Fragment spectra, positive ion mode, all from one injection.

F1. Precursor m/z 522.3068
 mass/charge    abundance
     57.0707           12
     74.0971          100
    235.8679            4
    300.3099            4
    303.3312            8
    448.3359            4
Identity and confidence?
Ion formula probably C28H44NO8+. Estimated probability 0.56. Retention time: 8.5 min.
Peak formulas, by exact mass: 57.0707 = C4H9+; 74.0971 = C4H12N+

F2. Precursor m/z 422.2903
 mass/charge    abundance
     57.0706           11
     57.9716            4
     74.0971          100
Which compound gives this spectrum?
Ion formula probably C24H40NO5+. Estimated probability 0.86. Retention time: 8.5 min.
Peak formulas, by exact mass: 57.0706 = C4H9+; 74.0971 = C4H12N+

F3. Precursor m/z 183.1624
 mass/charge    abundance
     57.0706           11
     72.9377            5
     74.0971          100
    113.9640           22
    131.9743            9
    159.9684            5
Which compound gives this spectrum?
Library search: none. No formula scored well. By mass alone: 74.0971 C4H12N+. Retention time: 8.8 min.

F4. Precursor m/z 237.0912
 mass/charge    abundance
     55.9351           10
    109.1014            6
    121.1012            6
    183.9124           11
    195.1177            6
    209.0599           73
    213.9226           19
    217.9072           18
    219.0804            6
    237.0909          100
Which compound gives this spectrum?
Ion C16H13O2+, likely [M+H]+ of C16H12O2; structure open. Estimated probability 0.71. Retention time: 8.6 min.
Peak formulas, by exact mass: 209.0599 = C14H9O2+ (loss of C2H4); 219.0804 = C16H11O+ (loss of H2O); 237.0909 = C16H13O2+ (precursor)
Structure candidates for C16H12O2 [M+H]+, most likely first: 0.24 1-prop-2-enylxanthen-9-one, C=CCc1cccc2oc3ccccc3c(=O)c12; 0.22 2-Ethylanthraquinone, CCc1ccc2c(c1)C(=O)c1ccccc1C2=O; 0.10 4-prop-2-enylxanthen-9-one, C=CCc1cccc2c(=O)c3ccccc3oc12; 0.44 something else

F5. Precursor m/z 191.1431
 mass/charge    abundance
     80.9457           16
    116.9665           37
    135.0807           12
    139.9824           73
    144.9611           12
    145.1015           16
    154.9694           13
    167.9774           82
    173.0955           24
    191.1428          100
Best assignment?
The ion is C13H19O+. Much of the strong signal is not assigned to this ion. Retention time: 8.5 min.

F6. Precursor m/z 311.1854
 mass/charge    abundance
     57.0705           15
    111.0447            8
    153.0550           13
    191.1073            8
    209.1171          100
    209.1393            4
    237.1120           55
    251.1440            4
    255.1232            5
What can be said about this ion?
Ion C17H27O5+, likely [M+H]+ of C17H26O5; structure open. Estimated probability 0.81. Retention time: 8.6 min.
Peak formulas, by exact mass: 57.0705 = C4H9+; 111.0447 = C6H7O2+; 153.0550 = C8H9O3+; 191.1073 = C12H15O2+; 209.1171 = C12H17O3+; 209.1393 = C9H21O5+; 237.1120 = C13H17O4+ (loss of C4H10O); 255.1232 = C13H19O5+ (loss of C4H8)

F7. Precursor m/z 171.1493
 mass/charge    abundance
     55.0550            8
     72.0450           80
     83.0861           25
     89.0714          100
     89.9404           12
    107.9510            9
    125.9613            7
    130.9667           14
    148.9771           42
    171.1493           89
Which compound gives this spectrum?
Ion C9H19N2O+, likely [M+H]+ of C9H18N2O; structure open. Estimated probability 0.88. Retention time: 8.9 min.
Peak formulas, by exact mass: 55.0550 = C4H7+; 72.0450 = C3H6NO+ (loss of C6H13N); 83.0861 = C6H11+ (loss of C3H8N2O); 89.0714 = C3H9N2O+ (loss of C6H10); 171.1493 = C9H19N2O+ (precursor)
Structure candidates for C9H18N2O [M+H]+, most likely first: 0.49 3-Cyclohexyl-1,1-dimethylurea, CN(C)C(=O)NC1CCCCC1; 0.51 something else

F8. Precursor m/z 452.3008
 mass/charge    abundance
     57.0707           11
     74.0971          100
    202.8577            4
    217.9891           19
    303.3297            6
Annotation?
The ion is C25H42NO6+. A better scan would help confirm this. Estimated probability 0.91. Retention time: 8.8 min.
Peak formulas, by exact mass: 57.0707 = C4H9+; 74.0971 = C4H12N+

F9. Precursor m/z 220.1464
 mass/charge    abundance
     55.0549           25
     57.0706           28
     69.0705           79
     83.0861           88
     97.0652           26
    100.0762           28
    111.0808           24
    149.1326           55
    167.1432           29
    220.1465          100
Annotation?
[M+H]+ of C11H22ClNO; a weak lead is 11-chloroundecanamide, NC(=O)CCCCCCCCCCCl or something close to it. A better scan would help confirm this. Estimated probability 0.51. Retention time: 8.7 min.
Peak formulas, by exact mass: 55.0549 = C4H7+; 57.0706 = C4H9+; 69.0705 = C5H9+; 83.0861 = C6H11+; 97.0652 = C6H9O+; 100.0762 = C5H10NO+; 111.0808 = C7H11O+; 220.1465 = C11H23ClNO+ (precursor)
Structure candidates for C11H22ClNO [M+H]+, most likely first: 0.51 11-chloroundecanamide, NC(=O)CCCCCCCCCCCl; 0.49 something else

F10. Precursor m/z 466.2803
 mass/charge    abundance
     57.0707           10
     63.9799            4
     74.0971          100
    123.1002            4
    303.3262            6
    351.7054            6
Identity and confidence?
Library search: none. Tentative formulas, best first: C25H40NO7+, score 0.19. By mass alone: 74.0971 C4H12N+. Retention time: 8.6 min.

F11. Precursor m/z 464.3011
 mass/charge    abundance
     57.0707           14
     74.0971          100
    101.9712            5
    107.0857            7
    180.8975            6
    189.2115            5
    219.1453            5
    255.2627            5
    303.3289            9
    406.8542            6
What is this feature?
Ion formula probably C26H42NO6+. A better scan would help confirm this. Estimated probability 0.87. Retention time: 9.0 min.
Peak formulas, by exact mass: 57.0707 = C4H9+; 107.0857 = C8H11+

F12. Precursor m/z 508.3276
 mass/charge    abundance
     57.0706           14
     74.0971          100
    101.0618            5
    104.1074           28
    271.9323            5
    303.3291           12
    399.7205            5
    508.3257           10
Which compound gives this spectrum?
Ion formula probably C28H46NO7+. This ion alone may not settle the call. Estimated probability 0.70. Retention time: 8.5 min.
Peak formulas, by exact mass: 57.0706 = C4H9+; 74.0971 = C4H12N+; 104.1074 = C5H14NO+; 508.3257 = C28H46NO7+ (precursor)

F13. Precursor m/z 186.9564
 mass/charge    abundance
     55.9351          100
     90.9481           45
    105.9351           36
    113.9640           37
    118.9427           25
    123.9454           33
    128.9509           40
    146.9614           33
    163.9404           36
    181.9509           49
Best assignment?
Reads as inorganic or metal-containing ion. Estimated probability 0.80. Retention time: 8.9 min.

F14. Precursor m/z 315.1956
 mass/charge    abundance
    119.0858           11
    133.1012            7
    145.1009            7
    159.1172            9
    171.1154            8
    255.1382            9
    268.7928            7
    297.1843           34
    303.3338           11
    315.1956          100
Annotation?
The ion is C20H27O3+. Estimated probability 0.98. Retention time: 8.8 min.
Peak formulas, by exact mass: 119.0858 = C9H11+; 133.1012 = C10H13+; 145.1009 = C11H13+; 159.1172 = C12H15+; 255.1382 = C17H19O2+ (loss of C3H8O); 315.1956 = C20H27O3+ (precursor)
Structure candidates, most likely first: 0.26 Momilactone A, C=CC1(C)CCC2C(=CC3OC(=O)C4(C)C(=O)CCC2(C)C34)C1 as [M+H]+; 0.18 dihydroxyretinoate, CC(C=CC1=C(C)C(O)CCC1(C)CO)=CC=CC(C)=CC(=O)O as [M+H-H2O]+; 0.56 something else

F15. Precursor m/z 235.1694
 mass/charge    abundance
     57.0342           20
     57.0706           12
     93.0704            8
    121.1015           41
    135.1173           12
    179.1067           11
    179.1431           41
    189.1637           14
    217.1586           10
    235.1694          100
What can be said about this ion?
Ion C15H23O2+, likely [M+H]+ of C15H22O2; structure open. Estimated probability 0.89. Retention time: 8.8 min.
Peak formulas, by exact mass: 57.0342 = C3H5O+; 57.0706 = C4H9+; 93.0704 = C7H9+; 121.1015 = C9H13+; 135.1173 = C10H15+; 179.1067 = C11H15O2+ (loss of C4H8); 179.1431 = C12H19O+ (loss of C3H4O); 189.1637 = C14H21+ (loss of CH2O2); 217.1586 = C15H21O+ (loss of H2O); 235.1694 = C15H23O2+ (precursor)

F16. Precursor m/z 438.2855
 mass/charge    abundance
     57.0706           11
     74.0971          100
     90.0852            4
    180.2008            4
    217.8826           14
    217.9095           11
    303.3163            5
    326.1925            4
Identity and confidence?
Ion formula probably C24H40NO6+. A better scan would help confirm this. Estimated probability 0.72. Retention time: 8.5 min.
Peak formulas, by exact mass: 57.0706 = C4H9+; 74.0971 = C4H12N+

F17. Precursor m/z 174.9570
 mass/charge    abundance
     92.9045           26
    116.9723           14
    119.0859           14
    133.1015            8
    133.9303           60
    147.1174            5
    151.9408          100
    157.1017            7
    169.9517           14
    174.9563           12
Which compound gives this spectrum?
Reads as inorganic or metal-containing ion. Estimated probability 0.80. Retention time: 8.6 min.

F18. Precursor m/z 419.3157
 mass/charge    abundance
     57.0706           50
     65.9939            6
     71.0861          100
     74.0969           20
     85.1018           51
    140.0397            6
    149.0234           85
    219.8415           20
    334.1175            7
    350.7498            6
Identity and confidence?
Ion C26H43O4+, likely [M+H]+ of C26H42O4; structure open. Likely class: Benzene and substituted derivatives. Estimated probability 0.95. Retention time: 8.8 min.
Peak formulas, by exact mass: 57.0706 = C4H9+; 71.0861 = C5H11+; 85.1018 = C6H13+; 149.0234 = C8H5O3+
Structure candidates for C26H42O4 [M+H]+, most likely first: 0.30 Diisononyl phthalate, CC(C)CCCCCCOC(=O)c1ccccc1C(=O)OCCCCCCC(C)C; 0.05 Bis(3,5,5-trimethylhexyl) phthalate, CC(CCOC(=O)c1ccccc1C(=O)OCCC(C)CC(C)(C)C)CC(C)(C)C; 0.03 bis(2,4-dimethylheptyl) benzene-1,2-dicarboxylate, CCCC(C)CC(C)COC(=O)c1ccccc1C(=O)OCC(C)CC(C)CCC; 0.62 something else

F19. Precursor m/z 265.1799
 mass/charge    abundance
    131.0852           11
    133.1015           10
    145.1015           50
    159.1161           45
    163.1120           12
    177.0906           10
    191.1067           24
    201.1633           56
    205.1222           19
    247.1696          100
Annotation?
Ion C16H25O3+, likely [M+H]+ of C16H24O3; structure open. Estimated probability 0.89. Retention time: 8.9 min.
Peak formulas, by exact mass: 131.0852 = C10H11+; 133.1015 = C10H13+; 145.1015 = C11H13+; 163.1120 = C11H15O+; 191.1067 = C12H15O2+ (loss of C4H10O); 205.1222 = C13H17O2+ (loss of C3H8O); 247.1696 = C16H23O2+ (loss of H2O)

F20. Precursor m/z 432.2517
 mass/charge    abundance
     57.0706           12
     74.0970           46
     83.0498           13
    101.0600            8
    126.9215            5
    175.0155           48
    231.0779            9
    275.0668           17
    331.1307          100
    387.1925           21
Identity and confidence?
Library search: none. No formula scored well. By mass alone: 101.0600 C5H9O2+, 83.0498 C5H7O+, 74.0970 C4H12N+. Retention time: 9.1 min.

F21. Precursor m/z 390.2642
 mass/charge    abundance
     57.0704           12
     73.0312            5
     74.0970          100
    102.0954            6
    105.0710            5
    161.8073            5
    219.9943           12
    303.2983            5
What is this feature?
The ion is C23H36NO4+. A better scan would help confirm this. Estimated probability 0.96. Retention time: 9.0 min.
Peak formulas, by exact mass: 57.0704 = C4H9+; 74.0970 = C4H12N+; 105.0710 = C8H9+

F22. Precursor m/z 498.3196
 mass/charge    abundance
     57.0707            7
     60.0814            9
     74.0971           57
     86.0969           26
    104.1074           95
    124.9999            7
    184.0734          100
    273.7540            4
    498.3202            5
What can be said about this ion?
Ion C23H49NO8P+, likely [M+H]+ of C23H48NO8P; structure open. Estimated probability 0.89. Retention time: 8.8 min.
Peak formulas, by exact mass: 57.0707 = C4H9+; 60.0814 = C3H10N+; 74.0971 = C4H12N+; 86.0969 = C5H12N+; 104.1074 = C5H14NO+; 124.9999 = C2H6O4P+; 184.0734 = C5H15NO4P+; 498.3202 = C23H49NO8P+ (precursor)

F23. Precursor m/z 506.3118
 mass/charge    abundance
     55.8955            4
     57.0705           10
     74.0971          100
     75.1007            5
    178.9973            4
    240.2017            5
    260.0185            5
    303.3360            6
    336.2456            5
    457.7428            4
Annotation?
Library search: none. No formula scored well. By mass alone: 74.0971 C4H12N+, 57.0705 C4H9+. Retention time: 8.7 min.

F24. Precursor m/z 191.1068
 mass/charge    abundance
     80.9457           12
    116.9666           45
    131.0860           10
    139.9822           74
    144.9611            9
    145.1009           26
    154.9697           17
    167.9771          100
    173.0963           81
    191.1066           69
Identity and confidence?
The ion is C12H15O2+. Much of the strong signal is not assigned to this ion. Retention time: 8.5 min.

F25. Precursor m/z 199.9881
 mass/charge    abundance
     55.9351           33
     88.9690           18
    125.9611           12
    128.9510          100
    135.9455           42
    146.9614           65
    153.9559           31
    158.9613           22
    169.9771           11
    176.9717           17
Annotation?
Reads as inorganic or metal-containing ion. Estimated probability 0.80. Retention time: 8.9 min.

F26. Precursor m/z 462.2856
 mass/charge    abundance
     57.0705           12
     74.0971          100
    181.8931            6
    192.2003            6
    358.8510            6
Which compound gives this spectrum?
Ion formula probably C26H40NO6+. Estimated probability 0.60. Retention time: 8.6 min.
Peak formulas, by exact mass: 57.0705 = C4H9+

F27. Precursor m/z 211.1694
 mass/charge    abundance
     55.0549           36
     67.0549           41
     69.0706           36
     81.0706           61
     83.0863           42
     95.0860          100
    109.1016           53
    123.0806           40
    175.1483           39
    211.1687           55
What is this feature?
Likely the lipid FA 13:1;O (C13H24O3, [M+H-H2O]+). Estimated probability 0.73. Retention time: 8.7 min.
Peak formulas, by exact mass: 55.0549 = C4H7+; 67.0549 = C5H7+; 69.0706 = C5H9+; 81.0706 = C6H9+; 83.0863 = C6H11+; 95.0860 = C7H11+; 109.1016 = C8H13+; 123.0806 = C8H11O+ (loss of C5H12O); 175.1483 = C13H19+ (loss of 2 H2O); 211.1687 = C13H23O2+ (precursor)

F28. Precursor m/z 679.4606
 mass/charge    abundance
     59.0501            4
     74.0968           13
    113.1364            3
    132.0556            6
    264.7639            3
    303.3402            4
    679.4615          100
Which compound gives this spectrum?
The ion is C33H68NaO12+. This ion alone may not settle the call. Retention time: 9.0 min.

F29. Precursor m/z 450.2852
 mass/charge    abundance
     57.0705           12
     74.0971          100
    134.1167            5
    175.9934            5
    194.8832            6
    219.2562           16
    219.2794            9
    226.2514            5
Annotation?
Ion formula probably C25H40NO6+. A better scan would help confirm this. Estimated probability 0.83. Retention time: 8.9 min.
Peak formulas, by exact mass: 57.0705 = C4H9+; 74.0971 = C4H12N+

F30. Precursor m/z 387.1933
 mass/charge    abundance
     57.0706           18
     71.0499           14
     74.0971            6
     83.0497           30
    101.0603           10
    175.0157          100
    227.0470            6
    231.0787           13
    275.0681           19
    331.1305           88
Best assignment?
Ion formula probably C21H27N2O5+. Estimated probability 0.75. Retention time: 9.1 min.
Peak formulas, by exact mass: 57.0706 = C4H9+; 71.0499 = C4H7O+; 74.0971 = C4H12N+; 83.0497 = C5H7O+; 101.0603 = C5H9O2+; 275.0681 = C13H11N2O5+; 331.1305 = C17H19N2O5+ (loss of C4H8)

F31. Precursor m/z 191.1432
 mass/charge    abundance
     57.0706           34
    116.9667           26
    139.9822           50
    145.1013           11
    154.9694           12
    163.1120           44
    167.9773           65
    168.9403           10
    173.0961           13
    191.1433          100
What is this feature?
The ion is C13H19O+. A better scan would help confirm this. Retention time: 9.0 min.

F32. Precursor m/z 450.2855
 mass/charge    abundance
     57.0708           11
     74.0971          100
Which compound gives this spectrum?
Ion formula probably C25H40NO6+. A better scan would help confirm this. Estimated probability 0.74. Retention time: 8.5 min.
Peak formulas, by exact mass: 57.0708 = C4H9+

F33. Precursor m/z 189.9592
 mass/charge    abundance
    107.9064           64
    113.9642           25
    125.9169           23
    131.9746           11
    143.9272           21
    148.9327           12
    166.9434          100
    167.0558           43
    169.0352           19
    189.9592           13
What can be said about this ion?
Reads as inorganic or metal-containing ion. Estimated probability 0.80. Retention time: 8.8 min.

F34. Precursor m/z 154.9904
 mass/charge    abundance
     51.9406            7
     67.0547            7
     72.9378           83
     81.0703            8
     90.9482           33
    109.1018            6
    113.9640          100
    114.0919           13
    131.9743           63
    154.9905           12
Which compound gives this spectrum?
Reads as inorganic or metal-containing ion. Estimated probability 0.80. Retention time: 9.1 min.

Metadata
Source given for the study: environmental samples
Mass spectrometer: Q Exactive HF
Preparation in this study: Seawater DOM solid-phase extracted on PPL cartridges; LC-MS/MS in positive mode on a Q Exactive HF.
Extract: PPL solid-phase extraction
Setting: ocean cast 43
Material: seawater dissolved organic matter
Method: LC-MS/MS positive mode, Q Exactive HF
Project: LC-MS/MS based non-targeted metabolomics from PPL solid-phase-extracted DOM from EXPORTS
